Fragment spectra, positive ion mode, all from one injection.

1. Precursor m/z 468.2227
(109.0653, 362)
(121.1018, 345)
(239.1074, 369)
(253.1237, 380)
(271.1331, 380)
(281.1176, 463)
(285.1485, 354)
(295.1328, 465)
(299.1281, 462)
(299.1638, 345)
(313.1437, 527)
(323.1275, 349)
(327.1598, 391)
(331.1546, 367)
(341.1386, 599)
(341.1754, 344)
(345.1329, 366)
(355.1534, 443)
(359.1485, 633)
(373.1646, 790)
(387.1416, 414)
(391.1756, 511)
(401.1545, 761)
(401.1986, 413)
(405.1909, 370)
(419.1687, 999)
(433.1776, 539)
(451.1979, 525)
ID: C23H34NO9+; most likely C23H30O9 as [M+NH4]+. No structure assigned. Confidence 0.98. Retention 8.2 min.
Peak assignments: 451.1979 C23H31O9+ loss of NH3 | 405.1909 C22H29O7+ loss of CH5NO2 | 391.1756 C21H27O7+ loss of C2H7NO2 | 373.1646 C21H25O6+ loss of C2H9NO3 | 341.1754 C21H25O4+ | 341.1386 C20H21O5+ | 331.1546 C19H23O5+ | 327.1598 C20H23O4+ | 285.1485 C18H21O3+ | 271.1331 C17H19O3+ | 253.1237 C17H17O2+ | 239.1074 C16H15O2+ | 121.1018 C9H13+ | 109.0653 C7H9O+

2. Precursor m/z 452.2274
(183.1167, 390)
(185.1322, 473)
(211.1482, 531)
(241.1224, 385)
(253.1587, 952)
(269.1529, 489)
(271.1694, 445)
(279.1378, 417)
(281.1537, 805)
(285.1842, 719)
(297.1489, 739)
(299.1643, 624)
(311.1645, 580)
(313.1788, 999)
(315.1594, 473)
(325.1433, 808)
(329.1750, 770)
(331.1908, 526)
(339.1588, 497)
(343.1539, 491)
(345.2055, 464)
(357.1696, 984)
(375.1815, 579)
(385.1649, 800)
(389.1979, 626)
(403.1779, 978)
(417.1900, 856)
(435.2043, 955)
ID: C23H34NO8+; most likely C23H30O8 as [M+NH4]+. No structure assigned. Confidence 0.98. Retention 8.3 min.
Peak assignments: 389.1979 C22H29O6+ loss of CH5NO2 | 385.1649 C22H25O6+ loss of CH9NO2 | 375.1815 C21H27O6+ loss of C2H7NO2 | 357.1696 C21H25O5+ loss of C2H9NO3 | 343.1539 C20H23O5+ | 339.1588 C21H23O4+ | 331.1908 C20H27O4+ | 329.1750 C20H25O4+ | 325.1433 C20H21O4+ | 315.1594 C19H23O4+ | 311.1645 C20H23O3+ | 299.1643 C19H23O3+ | 271.1694 C18H23O2+ | 253.1587 C18H21O+ | 241.1224 C16H17O2+ | 211.1482 C16H19+ | 185.1322 C14H17+ | 183.1167 C14H15+

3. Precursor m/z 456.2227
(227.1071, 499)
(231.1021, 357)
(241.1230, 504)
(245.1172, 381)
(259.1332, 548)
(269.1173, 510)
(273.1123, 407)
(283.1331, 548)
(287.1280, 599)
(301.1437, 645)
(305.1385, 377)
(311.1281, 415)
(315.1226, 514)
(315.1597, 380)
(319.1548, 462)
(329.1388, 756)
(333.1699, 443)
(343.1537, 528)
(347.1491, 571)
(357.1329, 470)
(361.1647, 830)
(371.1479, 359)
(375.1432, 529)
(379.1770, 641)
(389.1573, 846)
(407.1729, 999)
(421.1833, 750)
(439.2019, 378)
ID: C22H34NO9+; most likely C22H30O9 as [M+NH4]+. No structure assigned. Retention 8.3 min.

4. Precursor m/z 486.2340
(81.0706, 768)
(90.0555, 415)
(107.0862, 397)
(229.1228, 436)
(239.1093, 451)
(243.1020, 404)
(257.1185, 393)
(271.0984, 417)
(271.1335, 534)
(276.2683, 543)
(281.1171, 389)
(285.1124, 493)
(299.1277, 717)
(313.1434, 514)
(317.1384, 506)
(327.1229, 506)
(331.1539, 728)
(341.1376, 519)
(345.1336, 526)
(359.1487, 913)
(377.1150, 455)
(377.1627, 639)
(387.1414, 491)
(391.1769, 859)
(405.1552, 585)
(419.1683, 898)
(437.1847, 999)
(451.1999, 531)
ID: Ion formula C23H36NO10+; adduct and structure open. Retention 8.3 min.

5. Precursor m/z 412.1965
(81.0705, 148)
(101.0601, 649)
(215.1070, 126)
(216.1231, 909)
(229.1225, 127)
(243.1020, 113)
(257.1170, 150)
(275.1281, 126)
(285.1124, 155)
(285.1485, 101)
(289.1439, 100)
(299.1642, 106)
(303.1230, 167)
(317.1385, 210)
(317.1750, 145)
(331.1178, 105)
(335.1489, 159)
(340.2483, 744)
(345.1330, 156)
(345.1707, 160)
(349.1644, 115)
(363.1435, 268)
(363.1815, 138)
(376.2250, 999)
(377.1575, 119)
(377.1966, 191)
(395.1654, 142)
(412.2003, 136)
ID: Ion formula probably C20H30NO8+. Confidence 0.83. Retention 8.3 min.
Peak assignments: 412.2003 C20H30NO8+ precursor | 349.1644 C19H25O6+ loss of CH5NO2 | 345.1330 C19H21O6+ loss of CH9NO2 | 335.1489 C18H23O6+ loss of C2H7NO2 | 331.1178 C18H19O6+ loss of C2H11NO2 | 317.1750 C19H25O4+ loss of CH5NO4 | 317.1385 C18H21O5+ loss of C2H9NO3 | 303.1230 C17H19O5+ | 299.1642 C19H23O3+ | 289.1439 C17H21O4+ | 285.1485 C18H21O3+ | 285.1124 C17H17O4+ | 275.1281 C16H19O4+ | 229.1225 C15H17O2+ | 216.1231 C10H18NO4+ | 215.1070 C14H15O2+ | 101.0601 C5H9O2+ | 81.0705 C6H9+

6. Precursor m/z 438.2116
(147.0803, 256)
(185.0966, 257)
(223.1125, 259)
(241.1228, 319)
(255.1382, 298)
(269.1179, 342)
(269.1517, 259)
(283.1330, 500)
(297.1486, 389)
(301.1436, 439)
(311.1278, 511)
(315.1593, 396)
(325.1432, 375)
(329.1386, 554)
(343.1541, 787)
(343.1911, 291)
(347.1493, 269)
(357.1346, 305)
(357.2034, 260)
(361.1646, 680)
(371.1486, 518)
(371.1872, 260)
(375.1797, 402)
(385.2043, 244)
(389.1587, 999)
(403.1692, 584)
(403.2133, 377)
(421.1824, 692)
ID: C22H32NO8+; most likely C22H28O8 as [M+NH4]+. No structure assigned. Confidence 0.98. Retention 8.3 min.
Peak assignments: 361.1646 C20H25O6+ loss of C2H7NO2 | 357.1346 C20H21O6+ loss of C2H11NO2 | 347.1493 C19H23O6+ loss of C3H9NO2 | 343.1911 C21H27O4+ loss of CH5NO4 | 343.1541 C20H23O5+ loss of C2H9NO3 | 329.1386 C19H21O5+ | 325.1432 C20H21O4+ | 315.1593 C19H23O4+ | 311.1278 C19H19O4+ | 301.1436 C18H21O4+ | 297.1486 C19H21O3+ | 255.1382 C17H19O2+ | 241.1228 C16H17O2+ | 223.1125 C16H15O+ | 185.0966 C13H13O+ | 147.0803 C10H11O+

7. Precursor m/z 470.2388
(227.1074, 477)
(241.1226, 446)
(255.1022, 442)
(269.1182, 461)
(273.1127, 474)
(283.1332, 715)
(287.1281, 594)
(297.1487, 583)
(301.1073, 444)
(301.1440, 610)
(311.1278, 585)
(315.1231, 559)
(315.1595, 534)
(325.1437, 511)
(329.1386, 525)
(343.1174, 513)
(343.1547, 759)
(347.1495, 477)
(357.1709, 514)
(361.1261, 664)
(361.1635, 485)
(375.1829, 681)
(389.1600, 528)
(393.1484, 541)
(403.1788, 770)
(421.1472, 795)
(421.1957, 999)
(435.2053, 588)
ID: Ion formula C23H36NO9+; adduct and structure open. Retention 8.3 min.

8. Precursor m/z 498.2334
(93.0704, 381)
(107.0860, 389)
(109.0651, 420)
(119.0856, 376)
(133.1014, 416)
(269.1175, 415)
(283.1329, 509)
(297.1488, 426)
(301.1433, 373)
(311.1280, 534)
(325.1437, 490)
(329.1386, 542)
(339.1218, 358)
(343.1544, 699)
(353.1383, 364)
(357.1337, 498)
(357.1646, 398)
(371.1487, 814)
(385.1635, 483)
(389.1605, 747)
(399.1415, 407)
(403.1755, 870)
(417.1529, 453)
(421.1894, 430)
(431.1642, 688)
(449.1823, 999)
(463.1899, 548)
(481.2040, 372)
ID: Ion formula probably C24H36NO10+. Confidence 0.89. Retention 8.4 min.
Peak assignments: 449.1823 C23H29O9+ loss of CH7NO | 403.1755 C22H27O7+ loss of C2H9NO3 | 389.1605 C21H25O7+ | 371.1487 C21H23O6+ | 353.1383 C21H21O5+ | 301.1433 C18H21O4+ | 269.1175 C17H17O3+ | 133.1014 C10H13+ | 119.0856 C9H11+ | 109.0651 C7H9O+ | 107.0860 C8H11+ | 93.0704 C7H9+

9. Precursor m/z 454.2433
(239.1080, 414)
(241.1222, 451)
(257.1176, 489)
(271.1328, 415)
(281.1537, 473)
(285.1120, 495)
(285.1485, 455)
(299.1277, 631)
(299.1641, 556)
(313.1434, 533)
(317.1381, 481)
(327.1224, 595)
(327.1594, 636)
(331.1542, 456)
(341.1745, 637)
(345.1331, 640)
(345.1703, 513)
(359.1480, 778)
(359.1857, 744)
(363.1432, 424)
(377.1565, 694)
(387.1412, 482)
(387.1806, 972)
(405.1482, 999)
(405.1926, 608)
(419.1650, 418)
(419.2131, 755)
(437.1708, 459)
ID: C23H36NO8+; most likely C23H32O8 as [M+NH4]+. No structure assigned. Much of the strong signal is not assigned to this ion. Retention 8.4 min.

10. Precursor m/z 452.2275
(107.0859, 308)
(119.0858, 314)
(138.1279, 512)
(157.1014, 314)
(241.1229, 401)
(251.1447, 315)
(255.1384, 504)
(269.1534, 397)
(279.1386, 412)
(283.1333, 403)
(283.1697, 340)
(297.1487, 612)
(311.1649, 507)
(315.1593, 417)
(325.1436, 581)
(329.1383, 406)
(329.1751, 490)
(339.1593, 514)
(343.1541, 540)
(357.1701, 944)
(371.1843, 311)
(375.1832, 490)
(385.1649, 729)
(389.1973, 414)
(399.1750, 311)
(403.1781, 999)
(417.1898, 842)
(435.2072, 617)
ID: Ion formula C23H34NO8+; adduct and structure open. Confidence 0.99. Retention 8.4 min.
Peak assignments: 389.1973 C22H29O6+ loss of CH5NO2 | 385.1649 C22H25O6+ loss of CH9NO2 | 357.1701 C21H25O5+ loss of C2H9NO3 | 343.1541 C20H23O5+ | 339.1593 C21H23O4+ | 329.1751 C20H25O4+ | 325.1436 C20H21O4+ | 315.1593 C19H23O4+ | 311.1649 C20H23O3+ | 283.1697 C19H23O2+ | 269.1534 C18H21O2+ | 255.1384 C17H19O2+ | 241.1229 C16H17O2+ | 157.1014 C12H13+ | 119.0858 C9H11+ | 107.0859 C8H11+

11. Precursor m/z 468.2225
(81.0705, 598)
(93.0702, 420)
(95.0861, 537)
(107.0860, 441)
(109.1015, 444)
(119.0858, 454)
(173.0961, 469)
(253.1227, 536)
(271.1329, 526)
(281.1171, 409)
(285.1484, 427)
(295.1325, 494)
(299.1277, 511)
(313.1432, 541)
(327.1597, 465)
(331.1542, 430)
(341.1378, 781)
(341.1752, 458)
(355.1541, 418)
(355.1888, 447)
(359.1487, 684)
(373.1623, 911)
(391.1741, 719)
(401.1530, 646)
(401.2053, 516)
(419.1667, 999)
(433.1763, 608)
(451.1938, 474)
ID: Ion formula C23H34NO9+; adduct and structure open. Retention 8.5 min.

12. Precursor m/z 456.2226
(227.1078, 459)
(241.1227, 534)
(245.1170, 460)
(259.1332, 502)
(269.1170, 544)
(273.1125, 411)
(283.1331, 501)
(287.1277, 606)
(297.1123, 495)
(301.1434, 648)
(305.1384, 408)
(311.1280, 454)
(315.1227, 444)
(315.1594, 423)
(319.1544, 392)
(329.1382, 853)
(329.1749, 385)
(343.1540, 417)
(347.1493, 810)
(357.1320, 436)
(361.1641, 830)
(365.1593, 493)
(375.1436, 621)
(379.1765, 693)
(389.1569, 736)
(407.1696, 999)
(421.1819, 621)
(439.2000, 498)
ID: Ion formula C22H34NO9+; adduct and structure open. Retention 8.5 min.

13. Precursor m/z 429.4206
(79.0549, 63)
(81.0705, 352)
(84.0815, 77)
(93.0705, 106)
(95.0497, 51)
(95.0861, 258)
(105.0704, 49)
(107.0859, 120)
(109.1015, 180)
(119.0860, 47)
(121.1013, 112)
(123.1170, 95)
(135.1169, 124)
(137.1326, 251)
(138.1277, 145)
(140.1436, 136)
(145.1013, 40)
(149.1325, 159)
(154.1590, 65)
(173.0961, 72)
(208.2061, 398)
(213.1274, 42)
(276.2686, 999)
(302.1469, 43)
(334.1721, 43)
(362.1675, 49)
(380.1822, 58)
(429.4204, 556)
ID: [M+H]+ of C29H52N2; a weak lead is CC(C)=CCNCCCCN(CC=C(C)C)CC1C(C)=CCC2C(C)(C)CCCC12C or something close to it. Confidence 0.50. Retention 8.5 min.
Peak assignments: 429.4204 C29H53N2+ precursor | 276.2686 C19H34N+ | 208.2061 C14H26N+ | 154.1590 C10H20N+ | 149.1325 C11H17+ | 145.1013 C11H13+ | 140.1436 C9H18N+ | 138.1277 C9H16N+ | 137.1326 C10H17+ | 135.1169 C10H15+ | 123.1170 C9H15+ | 121.1013 C9H13+ | 119.0860 C9H11+ | 109.1015 C8H13+ | 107.0859 C8H11+ | 105.0704 C8H9+ | 95.0861 C7H11+ | 93.0705 C7H9+ | 84.0815 C5H10N+ | 81.0705 C6H9+ | 79.0549 C6H7+
Candidates for C29H52N2 [M+H]+, with the chance of each: CC(C)=CCNCCCCN(CC=C(C)C)CC1C(C)=CCC2C(C)(C)CCCC12C: 19% | CC(C)=CCCC(C)=CCCC(C)=CCNCCCCNCC=C(C)CCC=C(C)C (in silico): 10% | none of these: 71%

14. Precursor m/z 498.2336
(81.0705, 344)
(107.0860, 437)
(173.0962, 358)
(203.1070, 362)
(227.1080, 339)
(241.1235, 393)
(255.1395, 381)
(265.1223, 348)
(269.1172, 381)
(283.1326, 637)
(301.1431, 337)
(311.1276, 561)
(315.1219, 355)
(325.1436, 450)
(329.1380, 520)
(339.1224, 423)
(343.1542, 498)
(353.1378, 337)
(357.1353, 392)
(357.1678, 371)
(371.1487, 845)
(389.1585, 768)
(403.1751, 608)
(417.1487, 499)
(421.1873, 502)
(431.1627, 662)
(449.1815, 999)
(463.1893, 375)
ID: C24H36NO10+; most likely C24H32O10 as [M+NH4]+. No structure assigned. Confidence 0.84. Retention 8.5 min.
Peak assignments: 449.1815 C23H29O9+ loss of CH7NO | 421.1873 C22H29O8+ loss of C2H7NO2 | 403.1751 C22H27O7+ loss of C2H9NO3 | 371.1487 C21H23O6+ | 269.1172 C17H17O3+ | 265.1223 C18H17O2+ | 255.1395 C17H19O2+ | 241.1235 C16H17O2+ | 227.1080 C15H15O2+ | 203.1070 C13H15O2+ | 173.0962 C12H13O+ | 107.0860 C8H11+ | 81.0705 C6H9+

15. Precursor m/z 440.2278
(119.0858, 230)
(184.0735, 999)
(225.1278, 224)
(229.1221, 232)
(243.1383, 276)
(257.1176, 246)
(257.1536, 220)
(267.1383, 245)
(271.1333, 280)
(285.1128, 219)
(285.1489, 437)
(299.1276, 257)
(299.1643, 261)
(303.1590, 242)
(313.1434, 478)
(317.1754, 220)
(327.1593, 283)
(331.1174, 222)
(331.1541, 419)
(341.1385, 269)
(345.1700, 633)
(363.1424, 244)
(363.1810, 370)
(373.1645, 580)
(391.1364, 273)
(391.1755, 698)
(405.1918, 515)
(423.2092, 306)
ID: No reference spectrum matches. No confident formula. Precursor loses H2O + NH3 to 405.1918. By mass alone: 119.0858 C9H11+. Retention 8.6 min.

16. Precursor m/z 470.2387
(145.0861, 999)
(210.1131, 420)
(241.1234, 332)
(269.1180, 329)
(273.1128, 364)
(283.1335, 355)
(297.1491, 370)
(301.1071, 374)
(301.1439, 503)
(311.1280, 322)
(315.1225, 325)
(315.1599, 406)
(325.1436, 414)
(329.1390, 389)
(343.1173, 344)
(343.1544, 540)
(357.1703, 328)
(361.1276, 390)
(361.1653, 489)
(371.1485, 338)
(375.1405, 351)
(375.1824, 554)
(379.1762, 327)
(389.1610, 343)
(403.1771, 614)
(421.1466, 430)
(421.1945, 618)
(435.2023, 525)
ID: Ion formula C23H36NO9+; adduct and structure open. Retention 8.6 min.

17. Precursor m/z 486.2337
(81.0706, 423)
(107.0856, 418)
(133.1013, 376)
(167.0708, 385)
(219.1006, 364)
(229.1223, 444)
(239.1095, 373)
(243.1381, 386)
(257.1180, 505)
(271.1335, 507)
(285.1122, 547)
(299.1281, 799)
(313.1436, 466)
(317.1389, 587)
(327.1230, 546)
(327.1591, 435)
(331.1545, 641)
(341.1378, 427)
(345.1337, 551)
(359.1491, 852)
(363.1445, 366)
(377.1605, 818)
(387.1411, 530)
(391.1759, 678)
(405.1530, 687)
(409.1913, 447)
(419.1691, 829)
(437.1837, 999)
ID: C23H36NO10+; most likely C23H32O10 as [M+NH4]+. No structure assigned. Retention 8.6 min.

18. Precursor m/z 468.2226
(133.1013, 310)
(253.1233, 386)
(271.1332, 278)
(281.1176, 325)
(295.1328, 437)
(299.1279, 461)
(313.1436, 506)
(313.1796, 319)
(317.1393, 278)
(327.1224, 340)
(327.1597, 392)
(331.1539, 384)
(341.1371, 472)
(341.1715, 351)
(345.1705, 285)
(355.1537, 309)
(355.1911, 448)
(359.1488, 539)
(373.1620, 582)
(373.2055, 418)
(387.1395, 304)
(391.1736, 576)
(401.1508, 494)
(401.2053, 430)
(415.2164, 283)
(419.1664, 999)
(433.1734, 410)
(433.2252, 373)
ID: Ion formula C23H34NO9+; adduct and structure open. This scan alone may not settle the call. Retention 8.7 min.

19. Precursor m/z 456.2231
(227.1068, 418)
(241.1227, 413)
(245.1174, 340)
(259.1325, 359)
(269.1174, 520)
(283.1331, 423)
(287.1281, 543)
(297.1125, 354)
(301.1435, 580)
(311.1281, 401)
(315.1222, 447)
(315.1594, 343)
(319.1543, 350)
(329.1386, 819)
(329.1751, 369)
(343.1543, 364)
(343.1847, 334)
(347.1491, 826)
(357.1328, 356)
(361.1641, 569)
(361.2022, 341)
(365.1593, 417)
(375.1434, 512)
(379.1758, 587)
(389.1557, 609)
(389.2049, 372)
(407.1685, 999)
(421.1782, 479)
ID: Ion formula C22H34NO9+; adduct and structure open. Confidence 1.00. Retention 8.7 min.
Peak assignments: 389.2049 C18H31NO8+• | 379.1758 C20H27O7+ loss of C2H7NO2 | 365.1593 C19H25O7+ loss of C3H9NO2 | 361.2022 C21H29O5+ loss of CH5NO4 | 347.1491 C19H23O6+ | 343.1543 C20H23O5+ | 329.1751 C20H25O4+ | 329.1386 C19H21O5+ | 319.1543 C18H23O5+ | 315.1594 C19H23O4+ | 311.1281 C19H19O4+ | 245.1174 C15H17O3+ | 241.1227 C16H17O2+ | 227.1068 C15H15O2+

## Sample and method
Source given for the study: environmental samples
Acquired on: Q Exactive
Study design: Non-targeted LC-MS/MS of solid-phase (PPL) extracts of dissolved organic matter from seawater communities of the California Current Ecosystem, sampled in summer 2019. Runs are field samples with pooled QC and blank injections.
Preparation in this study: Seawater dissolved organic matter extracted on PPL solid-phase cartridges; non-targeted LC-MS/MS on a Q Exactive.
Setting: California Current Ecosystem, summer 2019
Extract: PPL solid-phase extraction
Material: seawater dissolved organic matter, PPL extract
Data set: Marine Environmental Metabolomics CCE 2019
